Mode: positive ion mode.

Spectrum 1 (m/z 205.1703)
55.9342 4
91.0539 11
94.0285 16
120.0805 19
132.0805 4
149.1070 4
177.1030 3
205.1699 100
Mass differences fit C4H8 to 149.1070. Peaks explained: 120.0805 C8H10N+, 91.0539 C7H7+. Best ion formula, uncertain: C13H21N2+. Estimated probability 0.80. RT = 219 s

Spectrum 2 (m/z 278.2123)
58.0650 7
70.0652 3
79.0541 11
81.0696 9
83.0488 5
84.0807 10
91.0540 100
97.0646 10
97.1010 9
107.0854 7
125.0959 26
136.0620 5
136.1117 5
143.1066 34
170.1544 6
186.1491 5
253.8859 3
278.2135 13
Peaks explained: 143.1066 C8H15O2+, 125.0959 C8H13O+, 97.0646 C6H9O+, 91.0540 C7H7+, 84.0807 C5H10N+, 79.0541 C6H7+. Best ion formula, uncertain: C17H28NO2+. Estimated probability 0.81. RT = 190 s

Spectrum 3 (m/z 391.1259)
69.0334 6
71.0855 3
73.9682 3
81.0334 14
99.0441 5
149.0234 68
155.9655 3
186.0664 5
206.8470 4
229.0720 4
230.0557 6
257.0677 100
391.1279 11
Small ions: 81.0334 C5H5O+, 69.0334 C4H5O+. Ranked ion formulas (unconfirmed): C17H19N4O7+ 0.23. RT = 195 s

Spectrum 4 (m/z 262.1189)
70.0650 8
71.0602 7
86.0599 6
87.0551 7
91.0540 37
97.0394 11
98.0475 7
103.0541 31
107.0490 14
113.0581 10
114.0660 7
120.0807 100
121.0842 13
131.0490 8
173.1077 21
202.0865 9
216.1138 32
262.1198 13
Mass differences fit CH2O2 to 216.1138. Fragment formulas: 216.1138 C12H14N3O+, 120.0807 C8H10N+, 91.0540 C7H7+. Likely formula C13H15N3O3 ([M+H]+, ion C13H16N3O3+). Class: Carboxylic acids and derivatives. Estimated probability 0.85. RT = 193 s

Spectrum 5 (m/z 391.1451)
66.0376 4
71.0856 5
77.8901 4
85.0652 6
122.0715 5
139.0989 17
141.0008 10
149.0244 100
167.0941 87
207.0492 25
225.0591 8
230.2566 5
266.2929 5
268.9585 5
Small ions: 85.0652 C5H9O+, 71.0856 C5H11+. RT = 176 s

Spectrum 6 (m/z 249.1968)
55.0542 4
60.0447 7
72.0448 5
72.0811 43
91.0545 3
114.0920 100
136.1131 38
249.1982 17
Peaks explained: 114.0920 C6H12NO+, 72.0811 C4H10N+, 72.0448 C3H6NO+, 60.0447 C2H6NO+. Best ion formula, uncertain: C15H25N2O+. Estimated probability 0.69. RT = 176 s.
Chance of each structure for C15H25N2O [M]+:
  CC(=O)NCCCC[N+](C)(C)Cc1ccccc1 (in silico) 0.12
  none of these 0.88

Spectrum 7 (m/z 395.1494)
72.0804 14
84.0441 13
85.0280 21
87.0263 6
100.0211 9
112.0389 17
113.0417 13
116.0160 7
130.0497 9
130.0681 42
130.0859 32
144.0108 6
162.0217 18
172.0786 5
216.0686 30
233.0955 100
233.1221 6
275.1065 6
Mass differences fit C6H10O5 to 233.0955. Small ions: 130.0859 C6H12NO2+, 112.0389 C5H6NO2+, 85.0280 C4H5O2+. Ranked ion formulas (unconfirmed): C15H27N2O8S+ 0.15. RT = 214 s

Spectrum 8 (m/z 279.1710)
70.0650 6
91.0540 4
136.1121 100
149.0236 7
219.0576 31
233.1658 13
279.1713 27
Mass differences fit CH2O2 to 233.1658. Fragment formulas: 149.0236 C8H5O3+, 136.1121 C9H14N+. Best ion formula, uncertain: C15H23N2O3+. Estimated probability 0.58. RT = 195 s

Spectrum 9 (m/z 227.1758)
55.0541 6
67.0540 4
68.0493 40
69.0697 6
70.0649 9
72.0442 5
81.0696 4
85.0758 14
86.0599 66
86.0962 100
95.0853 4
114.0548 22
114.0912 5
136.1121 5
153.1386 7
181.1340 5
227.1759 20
Fragments: 114.0548 C5H8NO2+, 86.0962 C5H12N+, 86.0599 C4H8NO+, 85.0758 C4H9N2+, 70.0649 C4H8N+, 68.0493 C4H6N+. Likely formula C12H22N2O2 ([M+H]+, ion C12H23N2O2+). Class: Carboxylic acids and derivatives. Estimated probability 0.89. RT = 201 s.
Chance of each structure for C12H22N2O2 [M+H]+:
  Cyclo(L-leucyl-leucyl), CC(C)CC1NC(=O)C(CC(C)C)NC1=O 0.29
  Cyclo-(Leu-Ile), CCC(C)C1N=C(O)C(CC(C)C)N=C1O 0.04
  none of these 0.67

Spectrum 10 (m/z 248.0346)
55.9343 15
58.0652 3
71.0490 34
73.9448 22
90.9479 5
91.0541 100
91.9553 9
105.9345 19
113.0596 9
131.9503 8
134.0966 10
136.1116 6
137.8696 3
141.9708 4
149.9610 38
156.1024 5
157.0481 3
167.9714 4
Reads as inorganic or metal-containing ion. This scan alone may not settle the call. Estimated probability 0.78. RT = 193 s

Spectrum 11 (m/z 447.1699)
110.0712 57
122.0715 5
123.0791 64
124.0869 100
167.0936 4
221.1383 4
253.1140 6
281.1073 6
Ranked ion formulas (unconfirmed): C21H27N4O5S+ 0.53. If right, neutral C21H26N4O5S, [M+H]+. Assuming C21H27N4O5S+: main product ions: 124.0869 C6H10N3+, 122.0715 C6H8N3+, 110.0712 C5H8N3+. RT = 201 s

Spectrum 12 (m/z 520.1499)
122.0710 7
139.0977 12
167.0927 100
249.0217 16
Small ions: 167.0927 C7H11N4O+, 139.0977 C6H11N4+, 122.0710 C6H8N3+. Ranked ion formulas (unconfirmed): C22H26N5O8S+ 0.20. RT = 196 s

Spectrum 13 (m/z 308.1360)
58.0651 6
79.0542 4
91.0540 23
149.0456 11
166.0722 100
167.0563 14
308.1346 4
Peaks explained: 167.0563 C6H7N4O2+, 166.0722 C6H8N5O+, 149.0456 C6H5N4O+, 91.0540 C7H7+, 79.0542 C6H7+, 58.0651 C3H8N+. Likely formula C13H17N5O4 ([M+H]+, ion C13H18N5O4+). Estimated probability 0.72. RT = 212 s

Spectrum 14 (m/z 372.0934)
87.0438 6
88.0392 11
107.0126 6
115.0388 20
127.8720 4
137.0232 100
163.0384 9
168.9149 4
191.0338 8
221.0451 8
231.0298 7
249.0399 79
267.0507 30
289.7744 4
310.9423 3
Small ions: 115.0388 C5H7O3+, 88.0392 C3H6NO2+, 87.0438 C4H7O2+. RT = 219 s

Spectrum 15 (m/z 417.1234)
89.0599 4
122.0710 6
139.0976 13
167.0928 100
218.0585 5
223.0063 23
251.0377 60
Ranked ion formulas (unconfirmed): C19H21N4O5S+ 0.76. If right, neutral C19H20N4O5S, [M+H]+. Assuming C19H21N4O5S+: main product ions: 167.0928 C7H11N4O+, 139.0976 C6H11N4+, 122.0710 C6H8N3+. RT = 198 s

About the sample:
Sample origin: Escherichia coli
Acquired on: Orbitrap ID-X
Preparation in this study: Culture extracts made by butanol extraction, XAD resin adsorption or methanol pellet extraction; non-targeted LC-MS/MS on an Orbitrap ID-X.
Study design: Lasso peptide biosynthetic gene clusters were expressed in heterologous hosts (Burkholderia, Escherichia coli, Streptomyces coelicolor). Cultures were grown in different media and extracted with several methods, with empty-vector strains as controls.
Method: Orbitrap ID-X LC-MS/MS
Extract: butanol
Study: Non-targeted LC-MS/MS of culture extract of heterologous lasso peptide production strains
